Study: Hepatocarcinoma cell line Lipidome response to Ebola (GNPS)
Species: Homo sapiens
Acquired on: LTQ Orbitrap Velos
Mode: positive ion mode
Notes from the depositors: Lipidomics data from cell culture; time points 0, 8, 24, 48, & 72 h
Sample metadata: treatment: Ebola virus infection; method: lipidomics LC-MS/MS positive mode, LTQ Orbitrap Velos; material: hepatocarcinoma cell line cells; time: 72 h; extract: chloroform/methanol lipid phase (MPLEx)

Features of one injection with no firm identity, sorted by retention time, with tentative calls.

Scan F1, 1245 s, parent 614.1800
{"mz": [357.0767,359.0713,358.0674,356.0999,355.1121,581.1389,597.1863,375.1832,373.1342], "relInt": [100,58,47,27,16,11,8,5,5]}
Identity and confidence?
Ranked ion formulas (unconfirmed): C29H32N3O10S+, score 0.12. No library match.

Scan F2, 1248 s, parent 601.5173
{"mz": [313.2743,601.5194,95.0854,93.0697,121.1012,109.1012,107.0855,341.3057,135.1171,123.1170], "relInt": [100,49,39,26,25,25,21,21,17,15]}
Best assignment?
Tentative composition C39H69O4+.

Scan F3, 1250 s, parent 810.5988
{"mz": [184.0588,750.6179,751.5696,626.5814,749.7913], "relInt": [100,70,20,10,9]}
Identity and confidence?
Tentative composition C46H85NO8P+. This scan alone may not settle the call.

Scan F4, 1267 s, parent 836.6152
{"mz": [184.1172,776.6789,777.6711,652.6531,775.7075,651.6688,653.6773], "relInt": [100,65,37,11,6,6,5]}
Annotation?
Tentative composition C48H87NO8P+. Much of the strong signal is not assigned to this ion.

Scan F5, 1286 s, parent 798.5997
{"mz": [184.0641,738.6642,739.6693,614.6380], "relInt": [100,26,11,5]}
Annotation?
Tentative composition C45H85NO8P+. This scan alone may not settle the call. Confidence 0.70.

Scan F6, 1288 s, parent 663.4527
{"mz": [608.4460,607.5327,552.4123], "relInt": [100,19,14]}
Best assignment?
Tentative composition C37H59N8OS+. Confidence 0.55.

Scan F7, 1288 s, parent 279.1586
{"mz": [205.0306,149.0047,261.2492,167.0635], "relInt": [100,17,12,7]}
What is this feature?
The ion is C16H23O4+. This scan alone may not settle the call. Much of the strong signal is not assigned to this ion.

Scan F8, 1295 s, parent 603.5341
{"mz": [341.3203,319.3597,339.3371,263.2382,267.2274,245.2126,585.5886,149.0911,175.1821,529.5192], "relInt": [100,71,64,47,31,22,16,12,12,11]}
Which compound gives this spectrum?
Tentative composition C39H71O4+.
